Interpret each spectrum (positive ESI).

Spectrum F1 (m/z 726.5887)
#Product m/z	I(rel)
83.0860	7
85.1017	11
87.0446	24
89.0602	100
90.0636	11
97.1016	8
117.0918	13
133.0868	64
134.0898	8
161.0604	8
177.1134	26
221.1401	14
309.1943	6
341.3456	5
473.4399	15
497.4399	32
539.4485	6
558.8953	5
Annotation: By mass alone: 97.1016 C7H13+, 89.0602 C4H9O2+, 87.0446 C4H7O2+, 85.1017 C6H13+, 83.0860 C6H11+. Possible markers: 89.0602 (polyethylene glycol unit). No confident formula. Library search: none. The spectrum may be mixed. RT 5.3 min. Collision energy 35.

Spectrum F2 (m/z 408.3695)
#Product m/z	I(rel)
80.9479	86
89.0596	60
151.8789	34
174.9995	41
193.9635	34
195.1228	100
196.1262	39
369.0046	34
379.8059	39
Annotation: Tentative composition C22H50NO5+. A better scan would help confirm this. Some main peaks are unassigned, so the spectrum may be mixed. RT 5.2 min. Collision energy 35.

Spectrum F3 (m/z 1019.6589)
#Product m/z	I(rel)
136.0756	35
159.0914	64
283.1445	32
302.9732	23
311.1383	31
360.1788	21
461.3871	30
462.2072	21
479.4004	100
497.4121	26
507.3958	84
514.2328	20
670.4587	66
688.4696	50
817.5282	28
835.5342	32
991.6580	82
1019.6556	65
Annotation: By mass alone: 159.0914 C10H11N2+, 136.0756 C8H10NO+. Possible markers: 159.0914 (tryptophan immonium), 136.0756 (tyrosine immonium). No confident formula. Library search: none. RT 5.4 min. Collision energy 35.

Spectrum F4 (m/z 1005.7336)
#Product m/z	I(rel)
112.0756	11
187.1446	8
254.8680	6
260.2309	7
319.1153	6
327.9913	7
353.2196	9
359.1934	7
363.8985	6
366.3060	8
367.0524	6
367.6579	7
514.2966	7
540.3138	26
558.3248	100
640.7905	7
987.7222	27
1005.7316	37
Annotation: Mass differences fit H2O to 987.7222. By mass alone: 112.0756 C6H10NO+. No confident formula. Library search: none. RT 5.3 min. Collision energy 35.

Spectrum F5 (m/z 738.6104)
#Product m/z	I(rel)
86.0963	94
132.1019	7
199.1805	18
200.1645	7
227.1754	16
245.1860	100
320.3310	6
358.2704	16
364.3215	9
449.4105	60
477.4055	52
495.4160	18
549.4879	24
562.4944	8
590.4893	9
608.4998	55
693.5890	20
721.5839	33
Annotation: Tentative composition C41H80N5O6+. Estimated probability 0.52. RT 5.4 min. Collision energy 35.
Assigned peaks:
86.0963 C5H12N+
132.1019 C6H14NO2+
199.1805 C11H23N2O+
200.1645 C11H22NO2+
227.1754 C12H23N2O2+
245.1860 C12H25N2O3+
320.3310 C22H42N+
358.2704 C18H36N3O4+
364.3215 C23H42NO2+
449.4105 C28H53N2O2+
477.4055 C29H53N2O3+
495.4160 C29H55N2O4+
549.4879 C35H65O4+
562.4944 C34H64N3O3+
590.4893 C35H64N3O4+
608.4998 C35H66N3O5+
693.5890 C40H77N4O5+ loss of CH3NO
721.5839 C41H77N4O6+ loss of NH3

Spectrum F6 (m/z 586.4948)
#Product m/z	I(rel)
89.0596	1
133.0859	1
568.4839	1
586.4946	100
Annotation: Tentative composition C36H64N3O3+. A better scan would help confirm this. Estimated probability 0.80. RT 5.5 min. Collision energy 35.
Assigned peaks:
568.4839 C36H62N3O2+ loss of H2O
586.4946 C36H64N3O3+ precursor

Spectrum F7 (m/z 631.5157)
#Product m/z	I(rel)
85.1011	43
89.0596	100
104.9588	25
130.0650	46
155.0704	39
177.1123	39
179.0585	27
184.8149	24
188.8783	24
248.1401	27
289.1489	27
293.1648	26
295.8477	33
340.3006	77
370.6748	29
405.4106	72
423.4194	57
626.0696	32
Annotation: By mass alone: 155.0704 C8H11O3+, 130.0650 C9H8N+, 89.0596 C4H9O2+, 85.1011 C6H13+. Possible markers: 130.0650 (indole methylene), 89.0596 (polyethylene glycol unit). No confident formula. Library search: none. RT 5.4 min. Collision energy 35.

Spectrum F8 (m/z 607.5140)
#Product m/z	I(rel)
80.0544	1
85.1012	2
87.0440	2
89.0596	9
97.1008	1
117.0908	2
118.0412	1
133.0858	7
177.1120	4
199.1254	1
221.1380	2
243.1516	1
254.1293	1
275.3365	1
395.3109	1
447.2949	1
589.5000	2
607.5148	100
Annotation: Tentative composition C34H71O8+. Estimated probability 0.58. The spectrum may be mixed. RT 5.5 min. Collision energy 35.
Ranked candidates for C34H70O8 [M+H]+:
0.17 CCCCCCCCCCCCCCCCCCCCOCCOCCOCCOCCOCCOCCOCCO (in silico)
0.83 not listed
Assigned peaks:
85.1012 C6H13+
87.0440 C4H7O2+
97.1008 C7H13+
117.0908 C6H13O2+
607.5148 C34H71O8+ precursor

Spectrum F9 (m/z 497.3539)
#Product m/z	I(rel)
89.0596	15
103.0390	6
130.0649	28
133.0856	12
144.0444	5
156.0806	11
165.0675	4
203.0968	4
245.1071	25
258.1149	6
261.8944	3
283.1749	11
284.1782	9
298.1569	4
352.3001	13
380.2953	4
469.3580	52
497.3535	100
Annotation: Mass differences fit CO to 469.3580. By mass alone: 156.0806 C11H10N+, 130.0649 C9H8N+, 103.0390 C4H7O3+, 89.0596 C4H9O2+. Possible markers: 130.0649 (indole methylene), 89.0596 (polyethylene glycol unit). No confident formula. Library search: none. The spectrum may be mixed. RT 5.2 min. Collision energy 35.

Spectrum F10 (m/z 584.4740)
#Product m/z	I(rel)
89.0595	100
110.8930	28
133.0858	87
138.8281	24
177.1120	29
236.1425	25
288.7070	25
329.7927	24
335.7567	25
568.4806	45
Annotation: Likely formula C30H62O9 ([M+NH4]+, ion C30H66NO9+). Estimated probability 0.72. The spectrum may be mixed. RT 5.4 min. Collision energy 35.
Ranked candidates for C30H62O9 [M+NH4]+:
0.43 CCCCCCCCCCCCCCOCCOCCOCCOCCOCCOCCOCCOCCO
0.05 CCCCCCCCOCCOCCOCCOCCOCCOCCOCCOCCOCCCCCC
0.03 CCCCCCCOCCOCCOCCOCCOCCOCCOCCOCCOCCCCCCC
0.49 not listed
Assigned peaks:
89.0595 C4H9O2+
177.1120 C8H17O4+

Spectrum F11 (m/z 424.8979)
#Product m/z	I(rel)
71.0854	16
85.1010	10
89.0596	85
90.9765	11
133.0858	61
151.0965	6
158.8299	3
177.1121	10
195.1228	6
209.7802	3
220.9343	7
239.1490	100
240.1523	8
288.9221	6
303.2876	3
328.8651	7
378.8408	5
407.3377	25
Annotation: By mass alone: 151.0965 C6H15O4+, 89.0596 C4H9O2+, 85.1010 C6H13+, 71.0854 C5H11+. Possible markers: 89.0596 (polyethylene glycol unit). No confident formula. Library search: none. The spectrum may be mixed. RT 5.2 min. Collision energy 35.

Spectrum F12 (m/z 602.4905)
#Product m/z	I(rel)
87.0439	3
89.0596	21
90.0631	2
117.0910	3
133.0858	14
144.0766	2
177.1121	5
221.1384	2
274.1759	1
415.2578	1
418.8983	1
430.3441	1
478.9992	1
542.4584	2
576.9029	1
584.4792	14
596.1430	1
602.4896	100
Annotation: Mass differences fit H2O to 584.4792. By mass alone: 144.0766 C5H10N3O2+, 117.0910 C6H13O2+, 89.0596 C4H9O2+, 87.0439 C4H7O2+. Possible markers: 89.0596 (polyethylene glycol unit). No confident formula. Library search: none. The spectrum may be mixed. RT 5.5 min. Collision energy 35.

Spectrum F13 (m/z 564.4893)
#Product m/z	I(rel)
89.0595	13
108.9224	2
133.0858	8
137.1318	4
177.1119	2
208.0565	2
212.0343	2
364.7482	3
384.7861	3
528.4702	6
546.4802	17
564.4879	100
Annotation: By mass alone: 89.0595 C4H9O2+. Possible markers: 89.0595 (polyethylene glycol unit). No confident formula. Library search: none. RT 5.5 min. Collision energy 35.

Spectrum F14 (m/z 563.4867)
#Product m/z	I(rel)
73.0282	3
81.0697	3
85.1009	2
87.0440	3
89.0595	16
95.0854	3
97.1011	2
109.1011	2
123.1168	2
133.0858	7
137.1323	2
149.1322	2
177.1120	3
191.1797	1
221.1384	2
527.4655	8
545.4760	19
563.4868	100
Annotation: Tentative composition C35H64NO4+. What was isolated is the M+1 isotope of that ion. Estimated probability 0.75. The spectrum may be mixed. RT 5.5 min. Collision energy 35.

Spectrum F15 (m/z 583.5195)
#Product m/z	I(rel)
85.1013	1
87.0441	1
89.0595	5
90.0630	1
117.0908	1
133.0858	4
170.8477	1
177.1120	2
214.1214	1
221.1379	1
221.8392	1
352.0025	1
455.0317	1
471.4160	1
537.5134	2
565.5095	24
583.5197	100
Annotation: Mass differences fit H2O to 565.5095. By mass alone: 89.0595 C4H9O2+. Possible markers: 89.0595 (polyethylene glycol unit). No confident formula. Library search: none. The spectrum may be mixed. RT 5.3 min. Collision energy 35.

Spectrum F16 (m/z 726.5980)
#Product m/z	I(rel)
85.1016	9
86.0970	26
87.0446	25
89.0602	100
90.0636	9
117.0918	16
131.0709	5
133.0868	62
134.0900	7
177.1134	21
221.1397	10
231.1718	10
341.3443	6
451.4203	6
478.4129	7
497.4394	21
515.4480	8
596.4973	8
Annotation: By mass alone: 89.0602 C4H9O2+, 87.0446 C4H7O2+, 86.0970 C5H12N+, 85.1016 C6H13+. Possible markers: 89.0602 (polyethylene glycol unit), 86.0970 (leucine or isoleucine immonium). No confident formula. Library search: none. RT 5.2 min. Collision energy 35.

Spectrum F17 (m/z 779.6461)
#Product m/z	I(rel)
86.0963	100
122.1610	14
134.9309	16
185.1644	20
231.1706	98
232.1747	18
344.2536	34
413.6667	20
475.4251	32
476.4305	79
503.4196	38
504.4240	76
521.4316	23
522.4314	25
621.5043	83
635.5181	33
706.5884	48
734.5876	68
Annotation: Mass differences fit C2H7N to 734.5876. By mass alone: 86.0963 C5H12N+. Possible markers: 86.0963 (leucine or isoleucine immonium). No confident formula. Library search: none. RT 5.4 min. Collision energy 35.

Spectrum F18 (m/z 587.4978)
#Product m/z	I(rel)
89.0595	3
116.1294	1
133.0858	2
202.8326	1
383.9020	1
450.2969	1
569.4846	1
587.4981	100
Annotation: Tentative composition C36H64N3O3+. What was isolated is the M+1 isotope of that ion. RT 5.4 min. Collision energy 35.

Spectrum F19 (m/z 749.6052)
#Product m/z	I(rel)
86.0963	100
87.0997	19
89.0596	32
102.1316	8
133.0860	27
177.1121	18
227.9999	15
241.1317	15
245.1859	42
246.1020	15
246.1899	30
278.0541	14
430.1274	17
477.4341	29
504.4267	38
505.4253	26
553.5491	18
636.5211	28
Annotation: By mass alone: 89.0596 C4H9O2+, 86.0963 C5H12N+. Possible markers: 89.0596 (polyethylene glycol unit), 86.0963 (leucine or isoleucine immonium). No confident formula. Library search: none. RT 5.4 min. Collision energy 35.

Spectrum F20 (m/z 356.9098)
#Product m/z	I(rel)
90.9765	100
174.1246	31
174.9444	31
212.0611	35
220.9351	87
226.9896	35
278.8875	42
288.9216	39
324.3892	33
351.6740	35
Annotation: Likely inorganic or metal-containing ion. Estimated probability 0.65. RT 5.2 min. Collision energy 35.

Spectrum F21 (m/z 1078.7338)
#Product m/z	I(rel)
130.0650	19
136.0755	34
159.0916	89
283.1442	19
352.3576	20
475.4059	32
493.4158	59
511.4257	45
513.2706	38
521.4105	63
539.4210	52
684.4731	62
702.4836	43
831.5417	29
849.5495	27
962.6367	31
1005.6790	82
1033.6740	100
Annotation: Mass differences fit C2H7N to 1033.6740. By mass alone: 159.0916 C10H11N2+, 136.0755 C8H10NO+, 130.0650 C9H8N+. Possible markers: 159.0916 (tryptophan immonium), 136.0755 (tyrosine immonium), 130.0650 (indole methylene). No confident formula. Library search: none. RT 5.3 min. Collision energy 35.

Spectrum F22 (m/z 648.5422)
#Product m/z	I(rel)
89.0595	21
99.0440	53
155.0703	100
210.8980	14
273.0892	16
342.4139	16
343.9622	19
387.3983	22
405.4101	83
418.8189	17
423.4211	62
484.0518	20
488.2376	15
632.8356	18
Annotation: By mass alone: 155.0703 C8H11O3+, 99.0440 C5H7O2+, 89.0595 C4H9O2+. Possible markers: 89.0595 (polyethylene glycol unit). No confident formula. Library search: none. RT 5.4 min. Collision energy 35.

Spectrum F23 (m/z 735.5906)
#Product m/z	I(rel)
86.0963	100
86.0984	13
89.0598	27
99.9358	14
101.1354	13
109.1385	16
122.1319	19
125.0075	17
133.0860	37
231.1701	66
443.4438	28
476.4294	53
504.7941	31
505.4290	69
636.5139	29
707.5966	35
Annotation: Mass differences fit CO to 707.5966. By mass alone: 89.0598 C4H9O2+, 86.0963 C5H12N+. Possible markers: 89.0598 (polyethylene glycol unit), 86.0963 (leucine or isoleucine immonium). No confident formula. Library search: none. RT 5.2 min. Collision energy 35.

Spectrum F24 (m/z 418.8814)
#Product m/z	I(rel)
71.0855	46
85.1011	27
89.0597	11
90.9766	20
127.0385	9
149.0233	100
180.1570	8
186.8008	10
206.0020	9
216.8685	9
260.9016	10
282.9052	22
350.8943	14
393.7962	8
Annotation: By mass alone: 127.0385 C6H7O3+, 89.0597 C4H9O2+, 85.1011 C6H13+, 71.0855 C5H11+. No confident formula. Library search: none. The spectrum may be mixed. RT 5.5 min. Collision energy 35.

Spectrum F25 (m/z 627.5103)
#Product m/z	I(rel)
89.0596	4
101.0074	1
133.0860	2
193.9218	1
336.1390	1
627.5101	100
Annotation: By mass alone: 89.0596 C4H9O2+. Possible markers: 89.0596 (polyethylene glycol unit). No confident formula. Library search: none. RT 5.5 min. Collision energy 35.

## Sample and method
Species: Homo sapiens
Mass spectrometer: Obitrap ID-X Tribrid
Sample metadata: material: tibial bone; decomposition stage: Skeletonised; time: 834 days post-mortem; clinical group: deceased body donor; method: reversed-phase C18, positive ESI, lipidomics
Title: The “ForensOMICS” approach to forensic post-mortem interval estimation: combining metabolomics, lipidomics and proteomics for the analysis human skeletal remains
